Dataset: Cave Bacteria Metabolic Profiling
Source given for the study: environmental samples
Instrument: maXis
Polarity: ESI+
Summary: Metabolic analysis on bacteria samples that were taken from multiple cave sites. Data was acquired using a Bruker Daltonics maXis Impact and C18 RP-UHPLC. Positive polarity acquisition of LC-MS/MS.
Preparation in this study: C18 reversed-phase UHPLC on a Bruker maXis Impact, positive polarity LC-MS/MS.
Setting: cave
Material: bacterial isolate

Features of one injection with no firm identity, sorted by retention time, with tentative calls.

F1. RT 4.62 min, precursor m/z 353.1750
130.0651 10 C9H8N+
156.0810 2 C11H10N+
168.0816 2 C12H10N+
169.0748 3 C11H9N2+
183.0879 2
195.0918 6 C13H11N2+
196.0939 2
197.1067 4 C13H13N2+
209.1022 2
220.0864 2 C14H10N3+
221.0947 10
222.1030 11 C14H12N3+
223.1075 2
224.1168 5 C14H14N3+
236.1174 11 C15H14N3+
237.1258 13
238.1265 2
353.1752 100 C23H21N4+ (precursor)
Interpretation: Likely formula C23H20N4 ([M+H]+, ion C23H21N4+). Estimated probability 0.78.

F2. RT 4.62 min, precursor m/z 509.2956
116.0710 32 C5H10NO2+
130.0649 6 C9H8N+
155.0820 4 C7H11N2O2+
156.1027 18 C8H14NO2+
183.1476 23 C10H19N2O+
185.0945 5
211.1426 14
215.1401 5 C10H19N2O3+
229.1561 15 C11H21N2O3+
230.1556 5 C15H20NO+
244.1297 5 C10H18N3O4+
252.1498 8 C16H18N3+
253.1524 9
280.1520 5
281.1485 100
282.1532 16
326.2049 9
394.2255 6
Interpretation: Likely formula C25H40N4O7 ([M+H]+, ion C25H41N4O7+). Class: Polypeptides. Estimated probability 0.88.

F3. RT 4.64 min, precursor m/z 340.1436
168.0802 11 C12H10N+
195.0915 5 C13H11N2+
223.0869 100 C14H11N2O+
224.0893 17
340.1439 23 C22H18N3O+ (precursor)
Interpretation: Ion formula probably C22H18N3O+. Estimated probability 0.65.
Structure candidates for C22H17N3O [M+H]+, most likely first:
- Lysiformine, Oc1cnc(Cc2c[nH]c3ccccc23)cc1-c1c[nH]c2ccccc12, p=0.46
- none of these, p=0.54

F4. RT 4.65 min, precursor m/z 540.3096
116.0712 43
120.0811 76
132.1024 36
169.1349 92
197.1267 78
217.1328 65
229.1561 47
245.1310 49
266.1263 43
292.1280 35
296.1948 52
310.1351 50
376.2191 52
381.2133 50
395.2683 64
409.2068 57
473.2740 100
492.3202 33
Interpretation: Small ions: 116.0712 C5H10NO2+.

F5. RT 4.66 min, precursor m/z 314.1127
110.0752 5
140.0482 11 C10H6N+
160.0482 6
167.0596 94 C11H7N2+
168.0650 20
185.0710 100 C11H9N2O+
186.0725 14
195.0545 21 C12H7N2O+
196.0592 7
206.0571 9 C9H8N3O3+
213.0667 36 C12H9N2O2+
214.0671 6
250.0977 9 C15H12N3O+ (loss of CH2O2 + H2O)
259.1824 5
266.1288 9
267.1364 6
268.1071 9 C15H14N3O2+ (loss of CH2O2)
273.1355 10
Interpretation: [M+H]+ of C16H15N3O4; best candidate, uncertain: CC(O)C(NC(=O)c1cc2c(cn1)[nH]c1ccccc12)C(=O)O. Estimated probability 0.58.
Structure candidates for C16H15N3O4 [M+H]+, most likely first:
- CC(O)C(NC(=O)c1cc2c(cn1)[nH]c1ccccc12)C(=O)O, p=0.58
- CC(O)C(NC(=O)c1nccc2c1[nH]c1ccccc12)C(=O)O (in silico), p=0.04
- none of these, p=0.38

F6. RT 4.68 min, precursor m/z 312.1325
116.0728 17
120.0806 11 C8H10N+
140.0491 11 C10H6N+
160.0493 21 C8H6N3O+
167.0605 80 C11H7N2+
168.0619 14
178.0608 38 C8H8N3O2+
185.0708 100 C11H9N2O+
186.0752 13
188.0438 37 C9H6N3O2+
195.0538 13 C12H7N2O+
205.0719 11
206.0561 29 C9H8N3O3+
213.0647 27 C12H9N2O2+ (loss of C5H9NO)
266.1297 11 C16H16N3O+ (loss of CH2O2)
273.1324 64
298.0468 12
301.1275 8
Interpretation: [M+H]+ of C17H17N3O3; best candidate, uncertain: CC(C)C(NC(=O)c1cc2c(cn1)[nH]c1ccccc12)C(=O)O. Estimated probability 0.69.
Structure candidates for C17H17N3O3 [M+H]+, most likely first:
- CC(C)C(NC(=O)c1cc2c(cn1)[nH]c1ccccc12)C(=O)O, p=0.69
- none of these, p=0.31

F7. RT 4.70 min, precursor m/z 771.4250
120.0803 7 C8H10N+
126.0539 6 C6H8NO2+
183.1486 4 C10H19N2O+
195.1106 5
200.0899 9
217.1325 9 C13H17N2O+
229.1534 14 C11H21N2O3+
245.1272 6
263.1393 4 C14H19N2O3+
279.1722 5
299.1589 12
314.1798 5
326.2057 8
342.1772 11
376.2219 15
473.2745 100
474.2769 37
572.3438 6
Interpretation: Ion formula probably C39H59N6O10+. Estimated probability 0.65.

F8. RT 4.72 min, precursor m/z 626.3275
116.0715 11 C5H10NO2+
183.1488 70 C10H19N2O+
184.1511 7
188.0428 11
206.0541 9
211.1442 44 C11H19N2O2+
229.1531 22 C11H21N2O3+
273.1338 96
274.1362 20
301.1282 64
302.1321 7
326.2047 16
398.1822 15
477.9870 7
541.0068 15
622.0198 9
623.0296 100
624.0318 50
Interpretation: Likely formula C31H43N7O7 ([M+H]+, ion C31H44N7O7+). Estimated probability 0.94.

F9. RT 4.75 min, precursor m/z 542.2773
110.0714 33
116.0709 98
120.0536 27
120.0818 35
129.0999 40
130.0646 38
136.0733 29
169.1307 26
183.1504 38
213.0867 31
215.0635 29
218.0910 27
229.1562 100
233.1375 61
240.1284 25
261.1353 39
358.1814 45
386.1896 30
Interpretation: Small ions: 116.0709 C5H10NO2+.

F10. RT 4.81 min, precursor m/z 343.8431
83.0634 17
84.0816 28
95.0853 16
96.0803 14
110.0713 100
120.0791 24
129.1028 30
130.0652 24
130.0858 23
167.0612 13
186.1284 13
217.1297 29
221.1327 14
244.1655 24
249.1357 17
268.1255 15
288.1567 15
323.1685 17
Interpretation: Small ions: 84.0816 C5H10N+. Often a marker: 84.0816 (lysine or pipecolate immonium); isomers are possible.

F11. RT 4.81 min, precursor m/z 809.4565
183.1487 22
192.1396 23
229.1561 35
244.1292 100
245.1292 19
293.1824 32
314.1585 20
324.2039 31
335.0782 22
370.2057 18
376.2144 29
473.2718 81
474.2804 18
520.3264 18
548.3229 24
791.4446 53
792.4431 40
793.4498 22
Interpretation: Neutral losses: H2O to 791.4446.

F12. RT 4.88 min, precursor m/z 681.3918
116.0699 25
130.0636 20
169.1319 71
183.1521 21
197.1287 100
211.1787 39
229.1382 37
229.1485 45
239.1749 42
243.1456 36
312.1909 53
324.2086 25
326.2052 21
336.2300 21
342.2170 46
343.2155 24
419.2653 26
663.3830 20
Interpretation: Neutral losses: H2O to 663.3830. Small ions: 116.0699 C5H10NO2+.

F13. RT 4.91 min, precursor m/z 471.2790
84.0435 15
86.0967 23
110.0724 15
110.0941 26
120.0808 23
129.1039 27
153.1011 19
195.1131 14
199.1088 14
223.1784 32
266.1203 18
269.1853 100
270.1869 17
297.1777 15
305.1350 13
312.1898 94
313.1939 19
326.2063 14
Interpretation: Small ions: 129.1039 C6H13N2O+, 86.0967 C5H12N+. Often a marker: 86.0967 (leucine or isoleucine immonium); isomers are possible.

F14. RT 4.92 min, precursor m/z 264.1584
103.0536 10 C8H7+
110.0738 4
120.0801 100 C8H10N+
121.0848 14
130.0649 13 C9H8N+
166.0848 9 C9H12NO2+ (loss of C6H10O)
Interpretation: [M+H]+ of C15H21NO3; a weak lead is 2-(4-methylpentanoylamino)-3-phenylpropanoic acid, CC(C)CCC(=O)NC(Cc1ccccc1)C(=O)O or something close to it. Estimated probability 0.52.

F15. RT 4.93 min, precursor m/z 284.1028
130.0657 8 C9H8N+
140.0490 11 C10H6N+
167.0606 100 C11H7N2+
168.0635 12
185.0708 66 C11H9N2O+ (loss of C4H5NO2)
186.0739 8
195.0549 10 C12H7N2O+ (loss of C3H7NO2)
213.0662 12 C12H9N2O2+ (loss of C3H5NO)
238.0973 16 C14H12N3O+ (loss of CH2O2)
Interpretation: [M+H]+ of C15H13N3O3; best candidate, uncertain: 2-(9H-pyrido[3,4-b]indole-3-carbonylamino)propanoic acid, CC(NC(=O)c1cc2c(cn1)[nH]c1ccccc12)C(=O)O. Class: Indoles and derivatives. Estimated probability 0.51.
Structure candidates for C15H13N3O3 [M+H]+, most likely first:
- 2-(9H-pyrido[3,4-b]indole-3-carbonylamino)propanoic acid, CC(NC(=O)c1cc2c(cn1)[nH]c1ccccc12)C(=O)O, p=0.51
- CC(NC(=O)c1nccc2c1[nH]c1ccccc12)C(=O)O (in silico), p=0.08
- none of these, p=0.41

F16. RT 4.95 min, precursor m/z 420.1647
130.0631 9
136.0495 10 C6H6N3O+
144.0499 12
146.0355 20 C7H4N3O+
164.0447 31 C7H6N3O2+
175.0613 45 C8H7N4O+
229.1094 11 C12H13N4O+
231.1228 100 C12H15N4O+
232.1268 15
241.1363 14 C15H17N2O+
257.1030 10 C13H13N4O2+
261.0747 30
275.1127 19 C13H15N4O3+
303.1086 15 C14H15N4O4+
306.0973 11 C16H12N5O2+
307.0861 10
374.1606 41 C21H20N5O2+ (loss of CH2O2)
420.1618 16
Interpretation: Likely formula C22H21N5O4 ([M+H]+, ion C22H22N5O4+). Estimated probability 0.79.

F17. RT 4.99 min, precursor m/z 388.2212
84.0819 18 C5H10N+
86.0976 21 C5H12N+
122.1038 13
130.0648 100 C9H8N+
131.0663 17
142.0649 15 C10H8N+
146.0603 13 C9H8NO+
154.0645 17 C11H8N+
158.0590 65 C10H8NO+
170.0511 16
229.1315 14
235.1187 16
241.1527 88 C12H21N2O3+
243.1439 24
255.1692 16 C13H23N2O3+
257.1854 14 C13H25N2O3+
274.1339 13 C18H16N3+
370.2112 17 C21H28N3O3+ (loss of H2O)
Interpretation: Ion formula probably C21H30N3O4+. Estimated probability 0.57.
Structure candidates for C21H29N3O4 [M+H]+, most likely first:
- CCC(C)C(NC(=O)OC(C)(C)C)C(=O)NN=CC1=Cc2ccccc2OC1, p=0.05
- CC(C)CC(NC(=O)OC(C)(C)C)C(=O)NN=CC1=Cc2ccccc2OC1, p=0.04
- CCCC(NC(=O)Cc1c[nH]c2ccccc12)C(=O)C(CCCCN)C(=O)O, p=0.03
- none of these, p=0.88

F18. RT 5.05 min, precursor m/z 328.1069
110.0705 9
130.0846 6
167.0611 28 C11H7N2+
185.0715 51 C11H9N2O+
186.0733 8
195.0551 28 C12H7N2O+
213.0670 14 C12H9N2O2+
213.0988 11
219.0878 8
255.0912 10 C18H11N2+ (loss of C2H3NO2)
281.0922 12
282.1010 100 C19H12N3+ (loss of CH2O2)
283.1047 19
284.1165 23 C19H14N3+ (loss of CO2)
285.1215 8
300.1173 6
310.0943 62 C20H12N3O+ (loss of H2O)
311.1009 11
Interpretation: Likely formula C20H13N3O2 ([M+H]+, ion C20H14N3O2+). Estimated probability 0.82.
Structure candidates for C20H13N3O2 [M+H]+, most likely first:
- 1-(1H-indol-3-yl)-9H-pyrido[3,4-b]indole-3-carboxylic acid, O=C(O)c1cc2c([nH]c3ccccc32)c(-c2c[nH]c3ccccc23)n1, p=0.45
- Bisindolylmaleimide, O=C1N=C(O)C(c2c[nH]c3ccccc23)=C1c1c[nH]c2ccccc12, p=0.03
- none of these, p=0.52

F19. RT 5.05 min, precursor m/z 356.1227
130.0647 44 C9H8N+
167.0593 58 C11H7N2+
169.0743 27
183.0907 28 C12H11N2+
185.0704 56 C11H9N2O+
193.0756 25 C13H9N2+
195.0547 44 C12H7N2O+
196.0565 16
210.1021 55 C13H12N3+
211.0523 21
213.0650 31 C12H9N2O2+
220.0855 19 C14H10N3+
221.0851 17
238.0958 100 C14H12N3O+
292.1080 56 C17H14N3O2+ (loss of CH2O2 + H2O)
310.1178 29 C17H16N3O3+ (loss of CH2O2)
337.1407 56
338.1124 17 C18H16N3O4+ (loss of H2O)
Interpretation: Likely formula C18H17N3O5 ([M+H]+, ion C18H18N3O5+). A better scan would help confirm this. Estimated probability 0.86.
Structure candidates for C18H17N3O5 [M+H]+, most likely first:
- CC(C)C(NC(=O)c1nc(C(=O)O)cc2c1[nH]c1ccccc12)C(=O)O (in silico), p=0.17
- none of these, p=0.83

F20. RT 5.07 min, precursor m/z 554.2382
185.0704 5 C11H9N2O+
195.0551 5 C12H7N2O+
213.0652 6 C12H9N2O2+
264.1125 100 C16H14N3O+
265.1143 16
280.1417 10
292.1069 63
293.1101 10
Interpretation: Ion formula probably C31H32N5O5+. Estimated probability 0.53.

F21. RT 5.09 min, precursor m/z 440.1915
110.0699 9 C5H8N3+
129.1029 8 C6H13N2O+
167.0615 23 C11H7N2+
185.0708 33 C11H9N2O+
186.0733 7
195.0548 14 C12H7N2O+
196.0520 5
213.0655 24 C12H9N2O2+
214.0676 5
221.0642 6
224.0819 6 C13H10N3O+
248.1128 4 C11H14N5O2+
266.1269 5
280.1428 100
281.1483 14
282.0880 6 C15H12N3O3+
308.1361 13
Interpretation: Likely formula C22H25N5O5 ([M+H]+, ion C22H26N5O5+). Estimated probability 0.76.
Structure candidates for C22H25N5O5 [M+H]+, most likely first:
- CC(C)CC(NC(=O)c1cc2c(cn1)[nH]c1ccccc12)C(=O)NC(CC(N)=O)C(=O)O (in silico), p=0.18
- none of these, p=0.82

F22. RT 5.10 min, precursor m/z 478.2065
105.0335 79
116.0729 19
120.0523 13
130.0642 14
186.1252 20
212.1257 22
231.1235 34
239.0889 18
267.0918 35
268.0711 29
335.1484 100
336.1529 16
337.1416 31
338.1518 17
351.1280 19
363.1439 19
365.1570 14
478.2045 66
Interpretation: No annotation.

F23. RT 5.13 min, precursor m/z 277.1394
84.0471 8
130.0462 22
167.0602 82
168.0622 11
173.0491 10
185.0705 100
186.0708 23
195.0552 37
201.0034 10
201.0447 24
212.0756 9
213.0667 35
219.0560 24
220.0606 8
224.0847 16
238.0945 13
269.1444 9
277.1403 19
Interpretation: Ion formula probably C14H22NaO4+. This ion alone may not settle the call. Much of the strong signal is not assigned to this ion.

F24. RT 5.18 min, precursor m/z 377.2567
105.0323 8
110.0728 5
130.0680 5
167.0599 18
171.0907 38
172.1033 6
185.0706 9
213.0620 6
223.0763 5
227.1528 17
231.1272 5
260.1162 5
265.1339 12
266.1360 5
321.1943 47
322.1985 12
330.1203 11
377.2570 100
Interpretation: Neutral losses: C4H8 to 321.1943.

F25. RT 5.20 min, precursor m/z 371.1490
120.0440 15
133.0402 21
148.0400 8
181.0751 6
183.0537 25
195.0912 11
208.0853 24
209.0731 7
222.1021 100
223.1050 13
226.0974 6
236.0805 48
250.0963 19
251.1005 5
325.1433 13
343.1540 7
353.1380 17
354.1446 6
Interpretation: Formula candidates: C16H23N2O8+ 0.17. Neutral losses: H2O to 353.1380, CH2O2 to 325.1433.
